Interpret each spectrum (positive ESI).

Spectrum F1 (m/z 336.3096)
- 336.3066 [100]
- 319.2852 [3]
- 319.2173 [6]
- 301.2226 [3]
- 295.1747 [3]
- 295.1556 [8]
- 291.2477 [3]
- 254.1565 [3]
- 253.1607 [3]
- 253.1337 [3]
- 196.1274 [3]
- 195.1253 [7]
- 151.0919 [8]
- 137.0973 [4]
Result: No formula scored well. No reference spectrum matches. Eluted at 76 s.

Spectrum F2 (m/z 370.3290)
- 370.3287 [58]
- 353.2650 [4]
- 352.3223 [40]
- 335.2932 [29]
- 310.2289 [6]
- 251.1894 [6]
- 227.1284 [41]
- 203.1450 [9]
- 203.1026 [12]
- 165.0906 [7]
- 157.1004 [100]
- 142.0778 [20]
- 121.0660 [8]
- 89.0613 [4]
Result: Losses from the precursor: H2O + NH3 to 335.2932. Fragments with one fitting formula: 157.1004 C12H13+. No formula scored well. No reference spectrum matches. Eluted at 91 s.

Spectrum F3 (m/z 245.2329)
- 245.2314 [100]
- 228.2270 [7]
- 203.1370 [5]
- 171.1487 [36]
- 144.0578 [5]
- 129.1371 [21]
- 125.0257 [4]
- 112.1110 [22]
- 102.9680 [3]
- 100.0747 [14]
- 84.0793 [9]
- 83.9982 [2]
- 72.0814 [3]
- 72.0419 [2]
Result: Fragments with one fitting formula: 72.0814 C4H10N+. No formula scored well. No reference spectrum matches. Eluted at 96 s.

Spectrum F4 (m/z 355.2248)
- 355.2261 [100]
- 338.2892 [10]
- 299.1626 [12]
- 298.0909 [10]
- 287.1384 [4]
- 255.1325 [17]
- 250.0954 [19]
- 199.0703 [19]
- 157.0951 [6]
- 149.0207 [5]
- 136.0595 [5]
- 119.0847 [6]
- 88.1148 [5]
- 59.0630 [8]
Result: Losses from the precursor: C4H8 to 299.1626. Fragments with one fitting formula: 119.0847 C9H11+. No formula scored well. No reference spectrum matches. Eluted at 74 s.

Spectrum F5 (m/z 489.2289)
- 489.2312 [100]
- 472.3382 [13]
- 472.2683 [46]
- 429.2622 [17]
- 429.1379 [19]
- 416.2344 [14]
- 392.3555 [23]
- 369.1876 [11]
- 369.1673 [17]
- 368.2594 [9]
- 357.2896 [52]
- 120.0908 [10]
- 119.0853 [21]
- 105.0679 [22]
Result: Fragments with one fitting formula: 119.0853 C9H11+. No formula scored well. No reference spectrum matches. Eluted at 89 s.

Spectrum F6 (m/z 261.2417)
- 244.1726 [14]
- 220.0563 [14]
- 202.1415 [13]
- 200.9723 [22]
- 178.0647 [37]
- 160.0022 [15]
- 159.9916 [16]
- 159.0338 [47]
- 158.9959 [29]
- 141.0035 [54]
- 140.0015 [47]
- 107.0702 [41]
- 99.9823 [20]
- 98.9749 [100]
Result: Fragments with one fitting formula: 107.0702 C4H11O3+. No formula scored well. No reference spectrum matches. Eluted at 96 s.

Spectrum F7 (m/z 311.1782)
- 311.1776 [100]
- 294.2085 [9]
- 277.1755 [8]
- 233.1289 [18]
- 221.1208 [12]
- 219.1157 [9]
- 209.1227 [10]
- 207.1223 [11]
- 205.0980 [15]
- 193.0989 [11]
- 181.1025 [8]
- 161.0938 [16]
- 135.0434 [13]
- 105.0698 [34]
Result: Fragments with one fitting formula: 105.0698 C8H9+. No formula scored well. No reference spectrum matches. Eluted at 85 s.

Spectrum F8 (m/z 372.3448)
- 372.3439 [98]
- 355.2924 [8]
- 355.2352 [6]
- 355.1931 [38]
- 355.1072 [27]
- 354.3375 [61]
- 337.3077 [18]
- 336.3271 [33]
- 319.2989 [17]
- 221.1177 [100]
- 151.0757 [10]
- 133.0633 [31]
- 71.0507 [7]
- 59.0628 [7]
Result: Losses from the precursor: H2O + NH3 to 337.3077. No formula scored well. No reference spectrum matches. Eluted at 79 s.

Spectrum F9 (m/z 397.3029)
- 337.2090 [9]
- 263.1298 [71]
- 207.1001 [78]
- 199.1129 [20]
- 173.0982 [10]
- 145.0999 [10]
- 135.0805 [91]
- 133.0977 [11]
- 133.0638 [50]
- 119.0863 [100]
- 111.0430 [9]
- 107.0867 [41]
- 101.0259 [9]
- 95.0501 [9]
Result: Fragments with one fitting formula: 119.0863 C9H11+, 95.0501 C6H7O+. No formula scored well. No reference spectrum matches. Eluted at 81 s.

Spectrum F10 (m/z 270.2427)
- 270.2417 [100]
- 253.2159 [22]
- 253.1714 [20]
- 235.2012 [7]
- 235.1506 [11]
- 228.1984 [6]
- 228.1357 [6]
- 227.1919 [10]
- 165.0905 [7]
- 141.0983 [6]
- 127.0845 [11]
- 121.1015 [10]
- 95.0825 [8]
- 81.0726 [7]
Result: Losses from the precursor: NH3 to 253.2159. Assigned ions: 253.2159 C16H29O2+, 121.1015 C9H13+. Ion formula C16H32NO2+; adduct and structure open. Eluted at 83 s.

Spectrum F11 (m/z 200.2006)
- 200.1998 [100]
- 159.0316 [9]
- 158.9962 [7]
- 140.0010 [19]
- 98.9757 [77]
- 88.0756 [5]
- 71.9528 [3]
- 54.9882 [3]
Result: Ion formula probably C12H26NO+. The call may need more than this one scan. Eluted at 67 s.

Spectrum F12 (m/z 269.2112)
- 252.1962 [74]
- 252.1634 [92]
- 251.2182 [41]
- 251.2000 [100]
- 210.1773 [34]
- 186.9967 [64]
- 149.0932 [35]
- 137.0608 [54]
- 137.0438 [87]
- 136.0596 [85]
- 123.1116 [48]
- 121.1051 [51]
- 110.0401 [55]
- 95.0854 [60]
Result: Losses from the precursor: H2O to 251.2000. Fragments with one fitting formula: 95.0854 C7H11+. No formula scored well. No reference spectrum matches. Eluted at 62 s.

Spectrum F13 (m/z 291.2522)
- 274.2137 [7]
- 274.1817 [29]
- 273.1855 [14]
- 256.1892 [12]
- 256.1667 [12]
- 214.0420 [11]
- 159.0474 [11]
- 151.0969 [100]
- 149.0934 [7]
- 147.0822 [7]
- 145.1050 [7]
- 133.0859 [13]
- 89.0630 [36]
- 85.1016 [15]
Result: Fragments with one fitting formula: 85.1016 C6H13+. No formula scored well. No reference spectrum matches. Eluted at 70 s.

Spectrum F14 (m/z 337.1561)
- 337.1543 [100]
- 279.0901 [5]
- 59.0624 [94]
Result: Ion formula probably C23H22NaO+. Another ion of the same compound would help confirm this. Eluted at 94 s.

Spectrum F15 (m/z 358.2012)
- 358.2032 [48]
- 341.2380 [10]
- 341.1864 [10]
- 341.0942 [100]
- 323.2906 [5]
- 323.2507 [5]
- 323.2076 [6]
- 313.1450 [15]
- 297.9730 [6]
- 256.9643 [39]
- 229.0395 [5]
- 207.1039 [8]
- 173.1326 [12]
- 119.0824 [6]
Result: Losses from the precursor: C2H7N to 313.1450. Fragments with one fitting formula: 173.1326 C13H17+. No formula scored well. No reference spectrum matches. Eluted at 69 s.

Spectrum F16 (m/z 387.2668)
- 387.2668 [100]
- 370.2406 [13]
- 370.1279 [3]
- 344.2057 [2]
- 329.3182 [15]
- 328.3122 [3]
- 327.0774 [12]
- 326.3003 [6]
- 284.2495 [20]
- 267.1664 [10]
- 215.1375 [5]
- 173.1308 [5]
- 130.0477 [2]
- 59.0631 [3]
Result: Losses from the precursor: NH3 to 370.2406. No formula scored well. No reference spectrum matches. Eluted at 97 s.

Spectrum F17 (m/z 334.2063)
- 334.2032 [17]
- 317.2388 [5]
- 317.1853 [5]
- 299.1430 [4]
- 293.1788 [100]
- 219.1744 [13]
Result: Ranked ion formulas (unconfirmed): C16H32NO4S+, score 0.16. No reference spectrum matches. Eluted at 104 s.

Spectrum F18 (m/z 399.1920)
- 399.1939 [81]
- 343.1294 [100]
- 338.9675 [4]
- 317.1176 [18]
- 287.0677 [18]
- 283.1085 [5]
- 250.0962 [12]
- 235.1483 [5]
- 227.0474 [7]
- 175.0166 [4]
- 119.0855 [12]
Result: Losses from the precursor: C4H8 to 343.1294. Fragments with one fitting formula: 119.0855 C9H11+. No formula scored well. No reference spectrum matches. Eluted at 55 s.

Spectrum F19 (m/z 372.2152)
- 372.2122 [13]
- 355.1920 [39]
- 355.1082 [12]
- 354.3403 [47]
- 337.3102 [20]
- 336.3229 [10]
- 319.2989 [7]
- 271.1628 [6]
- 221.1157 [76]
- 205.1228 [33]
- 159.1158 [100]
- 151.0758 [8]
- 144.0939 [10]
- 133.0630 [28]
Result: Ion formula probably C22H30NO4+. A better scan would help confirm this. Eluted at 89 s.

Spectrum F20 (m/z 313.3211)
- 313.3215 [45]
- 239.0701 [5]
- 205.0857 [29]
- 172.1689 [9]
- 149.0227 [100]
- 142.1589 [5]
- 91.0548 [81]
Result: Assigned ions: 172.1689 C10H22NO+, 142.1589 C9H20N+, 91.0548 C7H7+. C19H41N2O+; most likely C19H40N2O as [M+H]+. No structure assigned. Eluted at 63 s.

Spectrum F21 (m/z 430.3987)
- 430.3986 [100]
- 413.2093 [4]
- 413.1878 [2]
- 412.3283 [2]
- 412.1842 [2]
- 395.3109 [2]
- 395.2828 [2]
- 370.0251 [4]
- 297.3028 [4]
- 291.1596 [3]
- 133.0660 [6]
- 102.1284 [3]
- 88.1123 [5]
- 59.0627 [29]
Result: Fragments with one fitting formula: 102.1284 C6H16N+, 88.1123 C5H14N+. No formula scored well. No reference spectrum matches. Eluted at 81 s.

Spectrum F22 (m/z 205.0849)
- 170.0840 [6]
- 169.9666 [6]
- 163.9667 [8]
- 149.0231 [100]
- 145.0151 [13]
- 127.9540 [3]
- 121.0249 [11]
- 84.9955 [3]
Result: Losses from the precursor: C4H8 to 149.0231. Likely Monobutyl phthalate, CCCCOC(=O)c1ccccc1C(=O)O (C12H14O4, [M+H-H2O]+). A better scan would help confirm this. (p = 0.73). Eluted at 91 s.
Candidates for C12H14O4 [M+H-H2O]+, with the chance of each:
- Monobutyl phthalate, CCCCOC(=O)c1ccccc1C(=O)O 0.73
- something else 0.27

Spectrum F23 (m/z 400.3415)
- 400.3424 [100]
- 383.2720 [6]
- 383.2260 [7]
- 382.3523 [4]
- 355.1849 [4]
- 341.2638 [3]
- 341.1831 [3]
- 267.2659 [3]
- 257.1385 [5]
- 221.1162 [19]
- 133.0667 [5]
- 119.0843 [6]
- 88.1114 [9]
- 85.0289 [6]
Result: Ion formula probably C23H46NO4+. Eluted at 85 s.

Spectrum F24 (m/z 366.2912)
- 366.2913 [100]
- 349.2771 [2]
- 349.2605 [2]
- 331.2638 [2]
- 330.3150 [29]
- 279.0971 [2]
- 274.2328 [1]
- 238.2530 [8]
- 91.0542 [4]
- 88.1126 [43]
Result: Losses from the precursor: HCl to 330.3150. Fragments with one fitting formula: 91.0542 C7H7+, 88.1126 C5H14N+. Ranked ion formulas (unconfirmed): C23H41ClN+, score 0.11. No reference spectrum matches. Eluted at 55 s.

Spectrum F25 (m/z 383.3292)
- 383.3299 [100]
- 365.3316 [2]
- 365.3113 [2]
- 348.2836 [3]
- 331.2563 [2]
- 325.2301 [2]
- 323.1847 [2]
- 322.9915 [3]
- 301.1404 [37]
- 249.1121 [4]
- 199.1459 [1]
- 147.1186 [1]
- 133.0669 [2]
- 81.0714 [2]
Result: Ion formula probably C27H43O+. The call may need more than this one scan. Eluted at 79 s.

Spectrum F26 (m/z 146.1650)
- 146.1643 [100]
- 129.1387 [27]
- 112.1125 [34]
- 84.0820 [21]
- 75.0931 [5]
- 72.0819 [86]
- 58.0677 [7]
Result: Losses from the precursor: NH3 to 129.1387. Ion formula probably C7H20N3+. The call may need more than this one scan. Eluted at 65 s.

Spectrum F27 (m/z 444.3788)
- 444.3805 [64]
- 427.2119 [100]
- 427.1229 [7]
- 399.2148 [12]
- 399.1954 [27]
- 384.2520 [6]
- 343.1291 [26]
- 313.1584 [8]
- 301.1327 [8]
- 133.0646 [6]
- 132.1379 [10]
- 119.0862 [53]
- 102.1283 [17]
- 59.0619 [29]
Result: Fragments with one fitting formula: 132.1379 C7H18NO+, 119.0862 C9H11+, 102.1283 C6H16N+. No formula scored well. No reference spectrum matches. Eluted at 61 s.

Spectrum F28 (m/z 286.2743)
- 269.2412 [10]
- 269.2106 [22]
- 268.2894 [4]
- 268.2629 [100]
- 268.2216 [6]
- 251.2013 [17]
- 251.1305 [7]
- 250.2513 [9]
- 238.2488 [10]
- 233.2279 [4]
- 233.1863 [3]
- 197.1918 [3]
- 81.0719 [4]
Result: Losses from the precursor: H2O to 268.2629. Ranked ion formulas (unconfirmed): C17H36NO2+, score 0.62. Top candidate: [M+H]+ of C17H35NO2. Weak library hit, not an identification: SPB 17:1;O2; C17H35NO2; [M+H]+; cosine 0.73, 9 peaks. Eluted at 78 s.

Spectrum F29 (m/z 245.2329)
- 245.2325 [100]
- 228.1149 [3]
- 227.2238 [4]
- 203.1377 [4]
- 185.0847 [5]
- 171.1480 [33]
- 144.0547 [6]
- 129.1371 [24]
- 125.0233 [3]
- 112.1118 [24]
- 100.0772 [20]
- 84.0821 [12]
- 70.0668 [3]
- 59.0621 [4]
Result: Losses from the precursor: H2O to 227.2238. Fragments with one fitting formula: 112.1118 C7H14N+. No formula scored well. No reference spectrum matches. Eluted at 75 s.

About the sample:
Organism: Homo sapiens
Dose: 200 µM oleate for 24 h
Material: HuH-7_Lok liver cell line cells
Genotype: PNPLA3 knockdown (shRNA)
Medium: delipidated serum DMEM
Treatment: BSA-oleate
Strain: HuH-7_Lok
Project: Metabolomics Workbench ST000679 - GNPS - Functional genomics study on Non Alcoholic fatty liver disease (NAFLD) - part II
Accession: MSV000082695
